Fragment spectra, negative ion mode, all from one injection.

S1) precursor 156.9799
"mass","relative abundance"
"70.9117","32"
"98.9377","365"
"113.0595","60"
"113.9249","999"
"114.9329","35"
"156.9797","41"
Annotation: Likely inorganic or metal-containing ion. (p = 0.80). Elutes at 17.0 min. Collision energy 21.5.

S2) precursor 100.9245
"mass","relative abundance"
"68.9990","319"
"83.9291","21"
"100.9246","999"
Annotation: Likely inorganic or metal-containing ion. A better scan would help confirm this. (p = 0.78) The spectrum may be mixed. Elutes at 17.0 min. Collision energy 21.5.

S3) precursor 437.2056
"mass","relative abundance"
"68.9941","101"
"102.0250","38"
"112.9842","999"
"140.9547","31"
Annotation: Ion formula probably C23H30N2NaO5-. Another ion of the same compound would help confirm this. Elutes at 17.0 min. Collision energy 21.5.

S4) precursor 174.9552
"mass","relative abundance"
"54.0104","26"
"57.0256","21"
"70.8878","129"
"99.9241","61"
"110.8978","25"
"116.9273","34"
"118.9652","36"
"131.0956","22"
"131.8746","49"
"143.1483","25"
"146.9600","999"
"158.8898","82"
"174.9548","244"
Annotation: Likely inorganic or metal-containing ion. A better scan would help confirm this. (p = 0.78). Elutes at 17.0 min. Collision energy 21.5.

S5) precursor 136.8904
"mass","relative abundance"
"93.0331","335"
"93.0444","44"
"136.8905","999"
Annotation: Likely inorganic or metal-containing ion. A better scan would help confirm this. (p = 0.78) The spectrum may be mixed. Elutes at 17.0 min. Collision energy 21.5.

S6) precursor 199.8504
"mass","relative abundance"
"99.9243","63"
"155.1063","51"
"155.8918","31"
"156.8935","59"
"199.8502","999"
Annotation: Likely inorganic or metal-containing ion. (p = 0.80). Elutes at 17.0 min. Collision energy 21.5.

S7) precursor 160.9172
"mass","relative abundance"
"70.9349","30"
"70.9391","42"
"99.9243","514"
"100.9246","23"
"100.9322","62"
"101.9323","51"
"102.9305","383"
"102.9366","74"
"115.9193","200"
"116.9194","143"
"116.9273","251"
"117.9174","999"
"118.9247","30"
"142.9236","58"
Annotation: Likely inorganic or metal-containing ion. (p = 0.80) The spectrum may be mixed. Elutes at 17.0 min. Collision energy 21.5.

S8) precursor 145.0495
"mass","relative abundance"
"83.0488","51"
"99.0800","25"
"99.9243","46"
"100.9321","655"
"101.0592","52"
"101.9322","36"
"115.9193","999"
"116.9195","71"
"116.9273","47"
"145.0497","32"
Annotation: Likely inorganic or metal-containing ion. (p = 0.80) The spectrum may be mixed. Elutes at 17.0 min. Collision energy 21.5.

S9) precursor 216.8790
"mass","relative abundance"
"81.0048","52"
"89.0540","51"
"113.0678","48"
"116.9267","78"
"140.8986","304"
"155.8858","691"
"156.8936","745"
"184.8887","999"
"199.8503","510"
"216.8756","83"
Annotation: Likely inorganic or metal-containing ion. (p = 0.80). Elutes at 17.0 min. Collision energy 21.5.

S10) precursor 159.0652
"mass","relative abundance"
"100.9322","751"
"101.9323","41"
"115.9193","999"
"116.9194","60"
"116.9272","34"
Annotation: Likely inorganic or metal-containing ion. (p = 0.80) The spectrum may be mixed. Elutes at 17.0 min. Collision energy 21.5.

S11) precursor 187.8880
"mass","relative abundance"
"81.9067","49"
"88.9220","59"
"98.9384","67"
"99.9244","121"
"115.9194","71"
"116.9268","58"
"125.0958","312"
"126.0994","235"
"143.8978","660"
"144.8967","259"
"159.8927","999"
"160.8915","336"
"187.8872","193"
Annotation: Likely inorganic or metal-containing ion. (p = 0.80). Elutes at 17.0 min. Collision energy 21.5.

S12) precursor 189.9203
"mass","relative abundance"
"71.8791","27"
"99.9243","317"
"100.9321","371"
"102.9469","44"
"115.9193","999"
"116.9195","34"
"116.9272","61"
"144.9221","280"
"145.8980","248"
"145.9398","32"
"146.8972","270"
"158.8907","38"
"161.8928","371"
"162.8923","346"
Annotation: Likely inorganic or metal-containing ion. (p = 0.80). Elutes at 17.0 min. Collision energy 21.5.

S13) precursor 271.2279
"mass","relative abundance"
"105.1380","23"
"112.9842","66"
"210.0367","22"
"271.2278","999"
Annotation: Ion formula probably C16H31O3-. Elutes at 17.1 min. Collision energy 21.5.

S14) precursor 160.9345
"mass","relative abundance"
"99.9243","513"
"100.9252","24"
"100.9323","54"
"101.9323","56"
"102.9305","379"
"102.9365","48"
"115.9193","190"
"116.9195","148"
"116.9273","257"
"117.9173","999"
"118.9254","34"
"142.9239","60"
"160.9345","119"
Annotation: Likely inorganic or metal-containing ion. (p = 0.80) The spectrum may be mixed. Elutes at 17.1 min. Collision energy 21.5.

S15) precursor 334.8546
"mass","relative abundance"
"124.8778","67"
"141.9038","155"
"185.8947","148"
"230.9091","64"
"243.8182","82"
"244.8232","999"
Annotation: Likely inorganic or metal-containing ion. (p = 0.80). Elutes at 17.1 min. Collision energy 21.5.

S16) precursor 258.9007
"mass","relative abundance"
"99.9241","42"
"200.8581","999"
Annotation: Likely inorganic or metal-containing ion. A better scan would help confirm this. (p = 0.78). Elutes at 17.1 min. Collision energy 21.5.

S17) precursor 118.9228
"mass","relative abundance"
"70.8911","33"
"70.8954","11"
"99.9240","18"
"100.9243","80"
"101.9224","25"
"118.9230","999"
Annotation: Likely inorganic or metal-containing ion. (p = 0.80). Elutes at 17.1 min. Collision energy 21.5.

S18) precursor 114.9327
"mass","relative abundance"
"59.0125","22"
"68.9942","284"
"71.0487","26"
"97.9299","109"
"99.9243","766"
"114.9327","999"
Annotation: Likely inorganic or metal-containing ion. A better scan would help confirm this. (p = 0.78). Elutes at 17.1 min. Collision energy 21.5.

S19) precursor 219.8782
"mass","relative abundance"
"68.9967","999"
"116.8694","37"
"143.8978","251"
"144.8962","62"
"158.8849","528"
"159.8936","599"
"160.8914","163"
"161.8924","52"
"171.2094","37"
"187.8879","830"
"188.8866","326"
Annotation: Likely inorganic or metal-containing ion. (p = 0.80). Elutes at 17.1 min. Collision energy 21.5.

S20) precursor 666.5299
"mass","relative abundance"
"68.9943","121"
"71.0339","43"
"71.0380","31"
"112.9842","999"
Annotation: Likely inorganic or metal-containing ion. (p = 0.65). Elutes at 17.1 min. Collision energy 21.5.

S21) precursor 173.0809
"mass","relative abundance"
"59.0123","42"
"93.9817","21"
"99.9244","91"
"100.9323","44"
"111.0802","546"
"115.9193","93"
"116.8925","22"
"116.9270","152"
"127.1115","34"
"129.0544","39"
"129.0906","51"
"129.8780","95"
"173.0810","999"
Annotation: Likely inorganic or metal-containing ion. A better scan would help confirm this. (p = 0.78). Elutes at 17.1 min. Collision energy 21.5.

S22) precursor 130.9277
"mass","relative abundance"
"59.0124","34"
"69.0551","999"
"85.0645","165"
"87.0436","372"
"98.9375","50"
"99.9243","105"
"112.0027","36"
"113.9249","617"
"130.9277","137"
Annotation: Likely inorganic or metal-containing ion. A better scan would help confirm this. (p = 0.78) The spectrum may be mixed. Elutes at 17.1 min. Collision energy 21.5.

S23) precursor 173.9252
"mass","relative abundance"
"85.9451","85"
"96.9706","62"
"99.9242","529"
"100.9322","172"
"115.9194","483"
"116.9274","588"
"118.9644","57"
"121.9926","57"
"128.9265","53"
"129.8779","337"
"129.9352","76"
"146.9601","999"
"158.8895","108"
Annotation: Likely inorganic or metal-containing ion. (p = 0.80). Elutes at 17.1 min. Collision energy 21.5.

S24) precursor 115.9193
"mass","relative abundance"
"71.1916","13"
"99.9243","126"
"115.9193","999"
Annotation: Likely inorganic or metal-containing ion. A better scan would help confirm this. (p = 0.78). Elutes at 17.2 min. Collision energy 21.5.

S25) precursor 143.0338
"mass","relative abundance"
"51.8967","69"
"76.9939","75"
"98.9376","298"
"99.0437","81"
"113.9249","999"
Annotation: Likely inorganic or metal-containing ion. (p = 0.80) The spectrum may be mixed. Elutes at 17.2 min. Collision energy 21.5.

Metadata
Species: Solanum lycopersicum
Instrument: Thermo Q Exactive Plus Orbitrap
Preparation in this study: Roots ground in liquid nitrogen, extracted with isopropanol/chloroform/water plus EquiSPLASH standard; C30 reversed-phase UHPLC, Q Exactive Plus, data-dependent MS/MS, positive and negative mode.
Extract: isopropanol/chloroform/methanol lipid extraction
Treatment: hypoxia (48 h waterlogging)
Strain: Moneymaker
Material: roots
Method: C30 reversed phase, negative mode
Study: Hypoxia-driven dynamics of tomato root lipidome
